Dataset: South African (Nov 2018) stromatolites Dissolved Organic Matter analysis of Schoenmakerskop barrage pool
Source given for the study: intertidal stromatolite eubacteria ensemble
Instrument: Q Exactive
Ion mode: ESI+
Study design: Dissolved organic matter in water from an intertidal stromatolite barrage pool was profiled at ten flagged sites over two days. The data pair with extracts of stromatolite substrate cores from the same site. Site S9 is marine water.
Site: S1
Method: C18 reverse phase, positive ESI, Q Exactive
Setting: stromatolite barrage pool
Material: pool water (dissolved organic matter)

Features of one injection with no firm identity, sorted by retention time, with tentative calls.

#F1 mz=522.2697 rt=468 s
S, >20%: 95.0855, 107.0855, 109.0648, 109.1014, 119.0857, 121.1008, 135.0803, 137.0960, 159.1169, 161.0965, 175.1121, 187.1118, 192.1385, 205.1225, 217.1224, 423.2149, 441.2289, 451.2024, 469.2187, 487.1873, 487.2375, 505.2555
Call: The ion is C27H40NO9+.
Peak assignments: m/z 95.0855 C7H11+; m/z 107.0855 C8H11+; m/z 109.0648 C7H9O+; m/z 109.1014 C8H13+; m/z 119.0857 C9H11+; m/z 121.1008 C9H13+; m/z 135.0803 C9H11O+; m/z 137.0960 C9H13O+; m/z 159.1169 C12H15+; m/z 161.0965 C11H13O+; m/z 175.1121 C12H15O+; m/z 187.1118 C13H15O+; m/z 192.1385 C12H18NO+; m/z 205.1225 C13H17O2+; m/z 217.1224 C14H17O2+

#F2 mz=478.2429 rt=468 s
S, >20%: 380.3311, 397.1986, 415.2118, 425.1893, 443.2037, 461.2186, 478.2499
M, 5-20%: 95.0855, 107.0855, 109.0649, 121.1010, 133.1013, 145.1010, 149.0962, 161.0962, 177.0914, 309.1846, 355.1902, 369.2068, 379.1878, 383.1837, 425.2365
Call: C25H36NO8+; most likely C25H32O8 as [M+NH4]+. No structure assigned.
Peak assignments: m/z 95.0855 C7H11+; m/z 107.0855 C8H11+; m/z 109.0649 C7H9O+; m/z 121.1010 C9H13+; m/z 133.1013 C10H13+; m/z 145.1010 C11H13+; m/z 149.0962 C10H13O+; m/z 161.0962 C11H13O+; m/z 177.0914 C11H13O2+; m/z 309.1846 C21H25O2+; m/z 355.1902 C22H27O4+; m/z 369.2068 C23H29O4+; m/z 415.2118 C24H31O6+ (loss of CH5NO2)

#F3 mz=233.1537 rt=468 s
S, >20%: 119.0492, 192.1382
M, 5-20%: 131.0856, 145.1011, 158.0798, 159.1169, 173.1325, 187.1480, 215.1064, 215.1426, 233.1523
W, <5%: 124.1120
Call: The ion is C15H21O2+. Much of the strong signal is not assigned to this ion.

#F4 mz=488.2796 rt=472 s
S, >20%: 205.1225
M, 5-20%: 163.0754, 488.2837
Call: Tentative composition C31H38NO4+.
Peak assignments: m/z 163.0754 C10H11O2+; m/z 205.1225 C13H17O2+; m/z 488.2837 C31H38NO4+ precursor

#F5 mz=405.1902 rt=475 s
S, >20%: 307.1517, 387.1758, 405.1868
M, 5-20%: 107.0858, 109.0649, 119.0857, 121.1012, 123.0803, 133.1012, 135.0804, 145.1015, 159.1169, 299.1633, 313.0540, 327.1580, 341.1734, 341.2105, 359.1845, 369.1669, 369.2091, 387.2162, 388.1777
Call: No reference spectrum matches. No formula scored well. Mass differences fit CH2O2 to 359.1845, CH2O2 + H2O to 341.1734. Fragments with one fitting formula: 159.1169 C12H15+, 145.1015 C11H13+, 135.0804 C9H11O+, 133.1012 C10H13+, 123.0803 C8H11O+, 121.1012 C9H13+, 119.0857 C9H11+, 109.0649 C7H9O+, 107.0858 C8H11+.

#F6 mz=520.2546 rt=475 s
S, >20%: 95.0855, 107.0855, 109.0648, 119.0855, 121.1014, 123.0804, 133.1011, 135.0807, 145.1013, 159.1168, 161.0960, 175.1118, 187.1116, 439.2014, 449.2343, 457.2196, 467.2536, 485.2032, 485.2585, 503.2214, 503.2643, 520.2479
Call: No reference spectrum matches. No formula scored well. Fragments with one fitting formula: 159.1168 C12H15+, 145.1013 C11H13+, 135.0807 C9H11O+, 133.1011 C10H13+, 123.0804 C8H11O+, 121.1014 C9H13+, 119.0855 C9H11+, 109.0648 C7H9O+, 107.0855 C8H11+, 95.0855 C7H11+.

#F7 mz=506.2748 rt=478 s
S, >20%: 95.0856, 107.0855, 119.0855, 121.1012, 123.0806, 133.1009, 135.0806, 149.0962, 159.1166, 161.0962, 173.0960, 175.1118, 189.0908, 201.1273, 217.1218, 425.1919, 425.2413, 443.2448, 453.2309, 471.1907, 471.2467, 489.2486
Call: Tentative composition C27H40NO8+.
Peak assignments: m/z 95.0856 C7H11+; m/z 107.0855 C8H11+; m/z 119.0855 C9H11+; m/z 121.1012 C9H13+; m/z 123.0806 C8H11O+; m/z 133.1009 C10H13+; m/z 135.0806 C9H11O+; m/z 149.0962 C10H13O+; m/z 159.1166 C12H15+; m/z 161.0962 C11H13O+; m/z 173.0960 C12H13O+; m/z 175.1118 C12H15O+; m/z 189.0908 C12H13O2+; m/z 201.1273 C14H17O+; m/z 217.1218 C14H17O2+; m/z 425.2413 C22H35NO7+•; m/z 489.2486 C27H37O8+ (loss of NH3)

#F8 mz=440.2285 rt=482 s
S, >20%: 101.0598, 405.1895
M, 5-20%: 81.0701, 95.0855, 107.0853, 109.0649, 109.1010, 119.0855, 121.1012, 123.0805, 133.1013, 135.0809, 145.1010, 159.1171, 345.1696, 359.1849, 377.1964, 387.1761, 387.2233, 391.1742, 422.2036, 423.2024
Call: Tentative composition C22H34NO8+. This ion alone may not settle the call.
Peak assignments: m/z 81.0701 C6H9+; m/z 95.0855 C7H11+; m/z 101.0598 C5H9O2+; m/z 107.0853 C8H11+; m/z 109.0649 C7H9O+; m/z 109.1010 C8H13+; m/z 119.0855 C9H11+; m/z 121.1012 C9H13+; m/z 123.0805 C8H11O+; m/z 133.1013 C10H13+; m/z 135.0809 C9H11O+; m/z 145.1010 C11H13+; m/z 159.1171 C12H15+; m/z 345.1696 C20H25O5+ (loss of C2H9NO3); m/z 359.1849 C21H27O5+ (loss of CH7NO3); m/z 377.1964 C21H29O6+ (loss of CH5NO2); m/z 391.1742 C21H27O7+ (loss of CH7NO); m/z 405.1895 C22H29O7+ (loss of H2O + NH3); m/z 423.2024 C22H31O8+ (loss of NH3)

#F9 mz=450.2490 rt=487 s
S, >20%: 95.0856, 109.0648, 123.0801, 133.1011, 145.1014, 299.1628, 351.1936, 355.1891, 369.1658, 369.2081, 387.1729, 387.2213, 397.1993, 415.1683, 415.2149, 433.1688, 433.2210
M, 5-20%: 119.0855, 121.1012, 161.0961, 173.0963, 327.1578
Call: C24H36NO7+; most likely C24H32O7 as [M+NH4]+. No structure assigned.

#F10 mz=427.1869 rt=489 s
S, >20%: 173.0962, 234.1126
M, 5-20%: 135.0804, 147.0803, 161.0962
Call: Tentatively CC(C)(c1ccc(OCC2CNC(=O)O2)cc1)c1ccc(OCC2CNC(=O)O2)cc1 (C23H26N2O6, [M+H]+).
Candidates for C23H26N2O6 [M+H]+, with the chance of each: CC(C)(c1ccc(OCC2CNC(=O)O2)cc1)c1ccc(OCC2CNC(=O)O2)cc1, p=54%; not listed, p=46%
Peak assignments: m/z 135.0804 C9H11O+; m/z 147.0803 C10H11O+; m/z 161.0962 C11H13O+; m/z 173.0962 C12H13O+; m/z 234.1126 C13H16NO3+

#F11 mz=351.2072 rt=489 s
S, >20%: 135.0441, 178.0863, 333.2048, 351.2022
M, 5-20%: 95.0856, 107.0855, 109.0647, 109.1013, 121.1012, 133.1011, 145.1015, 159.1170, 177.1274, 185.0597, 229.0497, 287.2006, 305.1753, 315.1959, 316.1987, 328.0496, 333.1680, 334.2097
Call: Tentative composition C22H27N2O2+.
Peak assignments: m/z 95.0856 C7H11+; m/z 107.0855 C8H11+; m/z 109.0647 C7H9O+; m/z 109.1013 C8H13+; m/z 121.1012 C9H13+; m/z 133.1011 C10H13+; m/z 135.0441 C8H7O2+; m/z 145.1015 C11H13+; m/z 159.1170 C12H15+; m/z 177.1274 C12H17O+; m/z 178.0863 C10H12NO2+; m/z 185.0597 C12H9O2+

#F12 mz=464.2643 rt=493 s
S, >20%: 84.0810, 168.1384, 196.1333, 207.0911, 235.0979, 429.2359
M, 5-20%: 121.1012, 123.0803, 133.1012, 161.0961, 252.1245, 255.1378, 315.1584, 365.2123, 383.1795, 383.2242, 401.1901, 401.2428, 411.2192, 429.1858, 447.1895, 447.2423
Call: The ion is C25H38NO7+. A better scan would help confirm this.
Peak assignments: m/z 121.1012 C9H13+; m/z 123.0803 C8H11O+; m/z 133.1012 C10H13+; m/z 161.0961 C11H13O+; m/z 168.1384 C10H18NO+; m/z 196.1333 C11H18NO2+; m/z 255.1378 C17H19O2+; m/z 315.1584 C19H23O4+; m/z 365.2123 C24H29O3+ (loss of CH9NO4)

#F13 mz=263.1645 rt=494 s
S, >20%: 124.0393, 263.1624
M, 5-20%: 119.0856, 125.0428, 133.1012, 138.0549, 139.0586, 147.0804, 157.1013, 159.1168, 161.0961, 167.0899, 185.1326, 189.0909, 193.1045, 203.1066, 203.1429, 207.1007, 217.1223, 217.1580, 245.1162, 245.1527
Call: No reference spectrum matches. No formula scored well. Mass differences fit H2O to 245.1527, C2H6O to 217.1223, C4H8 to 207.1007, C2H4O2 to 203.1429. Fragments with one fitting formula: 159.1168 C12H15+, 157.1013 C12H13+, 133.1012 C10H13+, 119.0856 C9H11+.

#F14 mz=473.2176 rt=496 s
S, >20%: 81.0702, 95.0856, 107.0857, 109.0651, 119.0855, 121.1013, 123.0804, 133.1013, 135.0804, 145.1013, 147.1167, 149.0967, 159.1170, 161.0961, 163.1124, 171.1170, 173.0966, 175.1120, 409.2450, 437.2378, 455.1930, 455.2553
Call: The ion is C26H33O8+. A better scan would help confirm this.
Peak assignments: m/z 81.0702 C6H9+; m/z 95.0856 C7H11+; m/z 107.0857 C8H11+; m/z 109.0651 C7H9O+; m/z 119.0855 C9H11+; m/z 121.1013 C9H13+; m/z 123.0804 C8H11O+; m/z 133.1013 C10H13+; m/z 135.0804 C9H11O+; m/z 145.1013 C11H13+; m/z 147.1167 C11H15+; m/z 149.0967 C10H13O+; m/z 159.1170 C12H15+; m/z 161.0961 C11H13O+; m/z 163.1124 C11H15O+; m/z 171.1170 C13H15+; m/z 173.0966 C12H13O+; m/z 175.1120 C12H15O+

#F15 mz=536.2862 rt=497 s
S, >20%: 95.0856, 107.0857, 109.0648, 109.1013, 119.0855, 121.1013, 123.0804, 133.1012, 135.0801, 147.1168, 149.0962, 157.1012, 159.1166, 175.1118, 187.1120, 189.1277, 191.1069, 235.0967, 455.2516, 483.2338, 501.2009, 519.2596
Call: Tentative composition C28H42NO9+. A better scan would help confirm this.
Peak assignments: m/z 95.0856 C7H11+; m/z 107.0857 C8H11+; m/z 109.0648 C7H9O+; m/z 109.1013 C8H13+; m/z 119.0855 C9H11+; m/z 121.1013 C9H13+; m/z 123.0804 C8H11O+; m/z 133.1012 C10H13+; m/z 135.0801 C9H11O+; m/z 147.1168 C11H15+; m/z 149.0962 C10H13O+; m/z 157.1012 C12H13+; m/z 159.1166 C12H15+; m/z 175.1118 C12H15O+; m/z 187.1120 C13H15O+; m/z 189.1277 C13H17O+; m/z 191.1069 C12H15O2+; m/z 235.0967 C13H15O4+; m/z 455.2516 C23H37NO8+•; m/z 519.2596 C28H39O9+ (loss of NH3)

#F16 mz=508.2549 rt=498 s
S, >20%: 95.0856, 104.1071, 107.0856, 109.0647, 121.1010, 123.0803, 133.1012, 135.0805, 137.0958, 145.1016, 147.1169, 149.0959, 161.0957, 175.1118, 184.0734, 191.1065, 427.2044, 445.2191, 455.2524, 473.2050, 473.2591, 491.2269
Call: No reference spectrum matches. Ranked ion formulas (unconfirmed): C27H42NO4S2+ (90% of fragment height). Mass differences fit NH3 to 491.2269. Fragments with one fitting formula: 149.0959 C10H13O+, 147.1169 C11H15+, 145.1016 C11H13+, 137.0958 C9H13O+, 135.0805 C9H11O+, 133.1012 C10H13+, 123.0803 C8H11O+, 121.1010 C9H13+, 109.0647 C7H9O+, 107.0856 C8H11+, 104.1071 C5H14NO+, 95.0856 C7H11+. Often a marker: 104.1071 (choline); isomers are possible.

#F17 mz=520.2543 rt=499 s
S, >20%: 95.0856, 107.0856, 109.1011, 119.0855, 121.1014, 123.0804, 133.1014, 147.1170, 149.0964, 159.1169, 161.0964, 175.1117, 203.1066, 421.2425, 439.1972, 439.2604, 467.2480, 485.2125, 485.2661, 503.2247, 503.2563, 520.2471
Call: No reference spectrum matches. No formula scored well. Fragments with one fitting formula: 159.1169 C12H15+, 149.0964 C10H13O+, 147.1170 C11H15+, 133.1014 C10H13+, 123.0804 C8H11O+, 121.1014 C9H13+, 119.0855 C9H11+, 109.1011 C8H13+, 107.0856 C8H11+, 95.0856 C7H11+.

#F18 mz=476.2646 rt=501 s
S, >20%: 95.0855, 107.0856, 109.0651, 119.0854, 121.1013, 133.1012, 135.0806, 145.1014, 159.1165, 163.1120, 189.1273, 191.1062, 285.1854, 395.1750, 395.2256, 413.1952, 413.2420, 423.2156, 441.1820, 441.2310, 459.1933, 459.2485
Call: Tentative composition C26H38NO7+.
Peak assignments: m/z 95.0855 C7H11+; m/z 107.0856 C8H11+; m/z 109.0651 C7H9O+; m/z 119.0854 C9H11+; m/z 121.1013 C9H13+; m/z 133.1012 C10H13+; m/z 135.0806 C9H11O+; m/z 145.1014 C11H13+; m/z 159.1165 C12H15+; m/z 163.1120 C11H15O+; m/z 189.1273 C13H17O+; m/z 191.1062 C12H15O2+; m/z 285.1854 C19H25O2+; m/z 413.1952 C24H29O6+ (loss of C2H9NO); m/z 413.2420 C21H35NO7+•; m/z 423.2156 C26H31O5+ (loss of 2 H2O + NH3)

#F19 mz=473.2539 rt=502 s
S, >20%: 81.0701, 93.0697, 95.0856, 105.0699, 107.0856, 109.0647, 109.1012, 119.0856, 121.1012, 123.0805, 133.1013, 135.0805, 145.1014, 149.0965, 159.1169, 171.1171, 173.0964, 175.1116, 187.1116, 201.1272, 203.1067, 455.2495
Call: The ion is C27H37O7+.
Peak assignments: m/z 81.0701 C6H9+; m/z 93.0697 C7H9+; m/z 95.0856 C7H11+; m/z 105.0699 C8H9+; m/z 107.0856 C8H11+; m/z 109.0647 C7H9O+; m/z 109.1012 C8H13+; m/z 119.0856 C9H11+; m/z 121.1012 C9H13+; m/z 123.0805 C8H11O+; m/z 133.1013 C10H13+; m/z 135.0805 C9H11O+; m/z 145.1014 C11H13+; m/z 149.0965 C10H13O+; m/z 159.1169 C12H15+; m/z 171.1171 C13H15+; m/z 173.0964 C12H13O+; m/z 175.1116 C12H15O+; m/z 187.1116 C13H15O+; m/z 201.1272 C14H17O+; m/z 203.1067 C13H15O2+

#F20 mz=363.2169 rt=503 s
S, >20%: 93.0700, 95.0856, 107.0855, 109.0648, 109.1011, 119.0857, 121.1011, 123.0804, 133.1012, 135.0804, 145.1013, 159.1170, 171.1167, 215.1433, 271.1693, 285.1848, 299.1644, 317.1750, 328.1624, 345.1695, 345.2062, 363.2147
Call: C21H31O5+; most likely C21H30O5 as [M+H]+. No structure assigned. A better scan would help confirm this.
Peak assignments: m/z 93.0700 C7H9+; m/z 95.0856 C7H11+; m/z 107.0855 C8H11+; m/z 109.0648 C7H9O+; m/z 109.1011 C8H13+; m/z 119.0857 C9H11+; m/z 121.1011 C9H13+; m/z 123.0804 C8H11O+; m/z 133.1012 C10H13+; m/z 135.0804 C9H11O+; m/z 145.1013 C11H13+; m/z 159.1170 C12H15+; m/z 171.1167 C13H15+; m/z 215.1433 C15H19O+; m/z 271.1693 C18H23O2+ (loss of C3H8O3); m/z 285.1848 C19H25O2+ (loss of C2H6O3); m/z 299.1644 C19H23O3+ (loss of C2H8O2); m/z 317.1750 C19H25O4+ (loss of C2H6O); m/z 345.2062 C21H29O4+ (loss of H2O); m/z 363.2147 C21H31O5+ precursor

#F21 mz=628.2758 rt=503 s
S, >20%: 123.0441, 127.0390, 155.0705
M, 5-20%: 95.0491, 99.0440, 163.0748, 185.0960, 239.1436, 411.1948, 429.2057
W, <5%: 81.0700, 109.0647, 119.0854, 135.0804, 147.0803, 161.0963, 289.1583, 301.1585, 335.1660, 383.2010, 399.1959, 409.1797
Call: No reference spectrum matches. Ranked ion formulas (unconfirmed): C33H42NO11+ (92% of fragment height). Assuming C33H42NO11+: assigned ions: 429.2057 C28H29O4+, 399.1959 C27H27O3+, 383.2010 C27H27O2+, 301.1585 C22H21O+, 289.1583 C21H21O+, 239.1436 C17H19O+, 185.0960 C13H13O+, 163.0748 C10H11O2+, 161.0963 C11H13O+, 155.0705 C8H11O3+, 147.0803 C10H11O+, 135.0804 C9H11O+, 127.0390 C6H7O3+, 123.0441 C7H7O2+, 119.0854 C9H11+, 109.0647 C7H9O+, 99.0440 C5H7O2+, 95.0491 C6H7O+, 81.0700 C6H9+.

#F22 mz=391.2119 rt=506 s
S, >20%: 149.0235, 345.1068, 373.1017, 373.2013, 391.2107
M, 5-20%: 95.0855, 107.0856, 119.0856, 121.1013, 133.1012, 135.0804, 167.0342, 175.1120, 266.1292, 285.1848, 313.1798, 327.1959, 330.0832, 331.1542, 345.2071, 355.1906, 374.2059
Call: C22H31O6+; most likely C22H30O6 as [M+H]+. No structure assigned.
Peak assignments: m/z 95.0855 C7H11+; m/z 107.0856 C8H11+; m/z 119.0856 C9H11+; m/z 121.1013 C9H13+; m/z 133.1012 C10H13+; m/z 135.0804 C9H11O+; m/z 149.0235 C8H5O3+; m/z 167.0342 C8H7O4+; m/z 175.1120 C12H15O+; m/z 285.1848 C19H25O2+; m/z 313.1798 C20H25O3+ (loss of C2H6O3); m/z 327.1959 C21H27O3+ (loss of CH2O2 + H2O); m/z 331.1542 C19H23O5+ (loss of C3H8O); m/z 345.2071 C21H29O4+ (loss of CH2O2); m/z 355.1906 C22H27O4+ (loss of 2 H2O); m/z 373.2013 C22H29O5+ (loss of H2O); m/z 391.2107 C22H31O6+ precursor
